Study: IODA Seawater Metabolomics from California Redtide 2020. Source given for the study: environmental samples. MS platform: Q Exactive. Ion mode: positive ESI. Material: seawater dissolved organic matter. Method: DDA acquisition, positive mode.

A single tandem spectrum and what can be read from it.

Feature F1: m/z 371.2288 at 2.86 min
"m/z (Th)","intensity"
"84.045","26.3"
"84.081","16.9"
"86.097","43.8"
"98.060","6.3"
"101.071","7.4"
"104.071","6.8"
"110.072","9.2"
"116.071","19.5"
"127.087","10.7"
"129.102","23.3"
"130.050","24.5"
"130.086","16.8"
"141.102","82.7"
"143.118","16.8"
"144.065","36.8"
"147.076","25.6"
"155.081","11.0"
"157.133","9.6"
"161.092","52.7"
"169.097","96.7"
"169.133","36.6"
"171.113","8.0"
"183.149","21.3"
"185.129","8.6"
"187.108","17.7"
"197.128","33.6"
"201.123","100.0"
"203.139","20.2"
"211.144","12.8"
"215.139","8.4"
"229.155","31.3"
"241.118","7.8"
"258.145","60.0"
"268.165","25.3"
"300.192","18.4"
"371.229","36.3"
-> Best ion formula, uncertain: C17H31N4O5+. (p = 0.68).
Annotated peaks: 371.229 C17H31N4O5+ (precursor); 300.192 C14H26N3O4+ (loss of C3H5NO); 268.165 C13H22N3O3+; 258.145 C11H20N3O4+; 241.118 C11H17N2O4+; 229.155 C11H21N2O3+; 215.139 C10H19N2O3+; 211.144 C11H19N2O2+; 203.139 C9H19N2O3+; 201.123 C9H17N2O3+; 197.128 C10H17N2O2+; 187.108 C8H15N2O3+; 185.129 C9H17N2O2+; 183.149 C10H19N2O+; 171.113 C8H15N2O2+; 169.133 C9H17N2O+; 169.097 C8H13N2O2+; 161.092 C6H13N2O3+; 157.133 C8H17N2O+; 155.081 C7H11N2O2+; 147.076 C5H11N2O3+; 144.065 C6H10NO3+; 143.118 C7H15N2O+; 141.102 C7H13N2O+; 130.086 C6H12NO2+; 130.050 C5H8NO3+; 129.102 C6H13N2O+; 127.087 C6H11N2O+; 116.071 C5H10NO2+; 110.072 C5H8N3+; 104.071 C4H10NO2+; 101.071 C4H9N2O+; 98.060 C5H8NO+; 86.097 C5H12N+; 84.081 C5H10N+; 84.045 C4H6NO+
